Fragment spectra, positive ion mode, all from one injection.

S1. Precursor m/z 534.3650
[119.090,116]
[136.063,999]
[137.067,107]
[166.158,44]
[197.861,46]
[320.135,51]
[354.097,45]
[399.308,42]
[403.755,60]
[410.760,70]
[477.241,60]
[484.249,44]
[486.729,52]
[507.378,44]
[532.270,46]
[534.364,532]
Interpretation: Candidate ion formulas, none certain: C27H52NO9+ 0.08. RT 425 s.

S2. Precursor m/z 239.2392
[81.064,112]
[83.084,325] C6H11+
[85.066,187] C5H9O+
[85.102,861] C6H13+
[87.083,150]
[95.087,999] C7H11+
[97.102,287] C7H13+
[99.126,175]
[109.077,96]
[109.102,524] C8H13+
[113.135,237] C8H17+
[119.090,204]
[123.115,225]
[127.149,100] C9H19+
[130.068,154]
[133.980,208]
[137.130,208]
[139.113,125] C9H15O+
[141.148,96]
[165.166,112] C12H21+
[179.180,112] C13H23+
[185.037,96]
[189.009,133]
[199.054,96]
[221.112,125]
[224.112,125]
[225.146,146]
[239.242,383]
Interpretation: Likely formula C16H30O ([M+H]+, ion C16H31O+). This scan alone may not settle the call. (p = 0.77). RT 440 s.

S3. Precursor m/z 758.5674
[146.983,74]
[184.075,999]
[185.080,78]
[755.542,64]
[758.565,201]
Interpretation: A weak lead: PC 34:2, C42H80NO8P, [M+H]+. (p = 0.51). RT 495 s.

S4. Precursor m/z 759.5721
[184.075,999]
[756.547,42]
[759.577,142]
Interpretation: Likely the lipid PC 34:2 (C42H80NO8P, [M+H]+). What was isolated is the M+1 isotope of that ion. (p = 0.89). RT 519 s.

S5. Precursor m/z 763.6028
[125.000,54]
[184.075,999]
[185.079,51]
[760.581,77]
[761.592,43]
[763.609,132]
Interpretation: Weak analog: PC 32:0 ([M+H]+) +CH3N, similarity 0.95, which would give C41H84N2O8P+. RT 562 s.

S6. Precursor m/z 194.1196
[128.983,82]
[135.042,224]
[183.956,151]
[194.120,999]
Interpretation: Best ion formula, uncertain: C11H16NO2+. This scan alone may not settle the call. RT 575 s.

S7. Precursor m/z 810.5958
[146.983,82]
[184.075,999]
[627.526,49]
[751.529,73] C43H76O8P+
[806.480,54]
[806.564,60]
[807.575,63]
[808.583,144]
[810.597,258] precursor
Interpretation: Likely the lipid PC 38:4 (C46H84NO8P, [M+H]+). (p = 0.83). RT 588 s.

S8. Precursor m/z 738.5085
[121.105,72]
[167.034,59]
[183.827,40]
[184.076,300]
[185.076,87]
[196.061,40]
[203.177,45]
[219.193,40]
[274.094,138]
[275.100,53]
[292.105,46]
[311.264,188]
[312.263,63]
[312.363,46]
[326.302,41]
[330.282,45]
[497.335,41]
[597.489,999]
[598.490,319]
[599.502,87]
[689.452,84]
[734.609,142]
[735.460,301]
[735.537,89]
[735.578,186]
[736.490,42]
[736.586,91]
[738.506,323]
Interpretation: Ion formula C41H73NO8P+; adduct and structure open. RT 604 s.

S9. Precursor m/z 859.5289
[117.070,95] C9H9+
[120.969,111] C2H2O4P+
[123.117,48] C9H15+
[129.066,68]
[133.102,76] C10H13+
[184.076,200]
[185.078,55]
[203.186,58]
[208.000,531]
[277.974,60]
[313.277,137] C19H37O3+
[385.270,55]
[599.506,999] C39H67O4+
[600.509,373]
[602.522,57]
[651.532,119]
[671.509,393]
[672.500,108]
[673.520,329] C38H74O7P+
[674.522,153]
[797.532,67] C44H78O10P+
[855.569,79]
[856.520,181]
[856.588,270]
[857.024,56]
[857.518,145]
[857.588,230]
[859.529,309] precursor
Interpretation: Best ion formula, uncertain: C45H80O13P+. (p = 0.56). RT 625 s.

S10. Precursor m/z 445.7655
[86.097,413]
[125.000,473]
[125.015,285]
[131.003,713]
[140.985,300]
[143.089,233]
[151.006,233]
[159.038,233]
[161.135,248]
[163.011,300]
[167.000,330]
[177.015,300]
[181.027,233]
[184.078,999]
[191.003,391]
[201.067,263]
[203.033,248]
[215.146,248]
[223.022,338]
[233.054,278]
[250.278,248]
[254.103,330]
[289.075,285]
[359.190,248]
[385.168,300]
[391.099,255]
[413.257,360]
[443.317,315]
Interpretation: By mass alone: 86.097 C5H12N+. Often a marker: 86.097 (leucine or isoleucine immonium); isomers are possible. RT 638 s.

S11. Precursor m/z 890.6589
[184.076,149] C12H10NO+
[229.934,65]
[245.930,64]
[252.271,91] C17H34N+
[264.271,999] C18H34N+
[265.280,140]
[281.093,273]
[282.284,144] C18H36NO+
[341.311,50]
[530.534,95] C36H68NO+
[531.546,53]
[548.540,598] C36H70NO2+
[549.538,273]
[566.551,140] C36H72NO3+
[567.563,58]
[626.457,59] C31H64NO11+
[626.525,231]
[627.530,178] C37H71O7+
[628.533,124]
[652.539,71] C35H74NO9+
[728.606,49] C42H82NO8+
[869.443,94]
[872.641,142] C48H90NO12+
[873.658,118]
[874.654,59]
[887.590,88]
[888.439,50]
[890.660,83] precursor
Interpretation: Likely the lipid Hex2Cer 36:1;O2 (C48H91NO13, [M+H]+). (p = 0.88). RT 652 s.

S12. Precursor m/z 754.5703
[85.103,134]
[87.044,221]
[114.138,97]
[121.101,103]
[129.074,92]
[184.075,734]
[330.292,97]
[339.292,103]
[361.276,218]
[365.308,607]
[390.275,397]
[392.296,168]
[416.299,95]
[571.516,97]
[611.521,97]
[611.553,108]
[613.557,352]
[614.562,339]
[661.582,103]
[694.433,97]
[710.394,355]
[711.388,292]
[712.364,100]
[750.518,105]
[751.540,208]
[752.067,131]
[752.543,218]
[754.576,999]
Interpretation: Neutral losses: C2H8NO4P to 613.557. By mass alone: 87.044 C4H7O2+, 85.103 C6H13+. RT 653 s.

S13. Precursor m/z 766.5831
[125.002,44] C2H6O4P+
[184.075,999]
[185.078,195]
[186.081,93]
[762.593,179]
[763.022,81]
[763.515,145]
[763.602,280]
[764.518,46]
[764.605,59]
[766.583,722] precursor
Interpretation: Best ion formula, uncertain: C44H81NO7P+. Class: Glycerophospholipids. (p = 0.74). RT 669 s.

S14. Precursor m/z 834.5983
[87.046,43] C4H7O2+
[146.983,120]
[184.075,999]
[341.307,42] C21H41O3+
[478.328,41] C24H49NO6P+
[649.518,138]
[650.523,45]
[651.533,245]
[652.542,109]
[773.509,96]
[774.516,56]
[832.587,336]
[834.600,244] precursor
Interpretation: Likely formula C48H84NO8P ([M+H]+, ion C48H85NO8P+). Class: Glycerophospholipids. (p = 0.83). RT 670 s.

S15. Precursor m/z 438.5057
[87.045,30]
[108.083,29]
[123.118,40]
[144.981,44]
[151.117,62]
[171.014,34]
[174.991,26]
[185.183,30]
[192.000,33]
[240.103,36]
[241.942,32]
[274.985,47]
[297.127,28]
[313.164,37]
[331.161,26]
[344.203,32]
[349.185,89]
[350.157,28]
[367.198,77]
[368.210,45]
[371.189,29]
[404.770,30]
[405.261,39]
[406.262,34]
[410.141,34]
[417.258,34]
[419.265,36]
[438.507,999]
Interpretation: By mass alone: 123.118 C9H15+, 108.083 C7H10N+, 87.045 C4H7O2+. RT 695 s.

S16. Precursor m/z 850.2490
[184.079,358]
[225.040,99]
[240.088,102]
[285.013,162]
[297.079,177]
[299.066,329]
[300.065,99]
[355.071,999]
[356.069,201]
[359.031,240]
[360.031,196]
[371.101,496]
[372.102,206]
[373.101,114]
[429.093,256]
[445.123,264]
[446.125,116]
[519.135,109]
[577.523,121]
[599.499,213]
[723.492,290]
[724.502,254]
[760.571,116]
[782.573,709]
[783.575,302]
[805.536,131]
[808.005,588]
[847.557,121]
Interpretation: Reads as siloxane background ion. This scan alone may not settle the call. (p = 0.93). RT 706 s.

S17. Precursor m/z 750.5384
[87.044,198] C4H7O2+
[133.102,206] C10H13+
[146.984,229] C4H4O4P+
[305.282,179] C21H37O+
[311.242,164] C22H31O+
[341.314,168]
[361.237,225] C22H33O4+
[361.276,968] C23H37O3+
[386.278,191]
[390.283,408]
[391.272,195]
[551.509,233] C35H67O4+
[573.484,164]
[586.520,210]
[605.555,359] C39H73O4+
[606.555,522]
[607.543,214]
[609.524,225]
[613.533,259] C37H74O4P+
[651.538,343] C43H71O4+
[652.533,187]
[732.536,206] C43H75NO6P+
[746.518,259]
[746.575,233]
[747.483,294]
[747.581,397]
[748.480,336]
[750.542,999] precursor
Interpretation: Best ion formula, uncertain: C43H77NO7P+. This scan alone may not settle the call. (p = 0.61). RT 735 s.

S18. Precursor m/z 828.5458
[86.099,89] C5H12N+
[146.984,257]
[184.079,108] C12H10NO+
[252.268,115] C17H34N+
[262.253,107]
[263.261,93]
[264.269,531]
[265.271,155]
[282.279,110] C18H36NO+
[623.514,139]
[626.590,285]
[627.585,81]
[644.605,133]
[645.486,222]
[645.537,110]
[645.605,140]
[646.490,254]
[649.517,99]
[756.548,167]
[769.480,398] C43H71NaO8P+
[806.595,85]
[806.649,306]
[807.662,196]
[808.673,117]
[824.536,84]
[825.544,122]
[826.555,86]
[828.556,999] precursor
Interpretation: Best ion formula, uncertain: C46H80NNaO8P+. This scan alone may not settle the call. (p = 0.63). RT 738 s.

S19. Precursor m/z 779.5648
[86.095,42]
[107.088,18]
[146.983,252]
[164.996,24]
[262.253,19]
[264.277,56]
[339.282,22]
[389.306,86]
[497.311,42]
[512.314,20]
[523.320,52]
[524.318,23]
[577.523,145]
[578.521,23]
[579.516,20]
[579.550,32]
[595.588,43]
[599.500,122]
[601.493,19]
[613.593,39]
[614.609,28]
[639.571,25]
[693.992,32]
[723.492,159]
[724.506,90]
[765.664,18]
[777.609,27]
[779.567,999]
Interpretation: Neutral losses: C6H12O6 to 599.500. RT 757 s.

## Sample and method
Organism: Mus musculus
Mass spectrometer: maXis
This injection: material: brain; treatment: poly I:C, Streptococcus
Data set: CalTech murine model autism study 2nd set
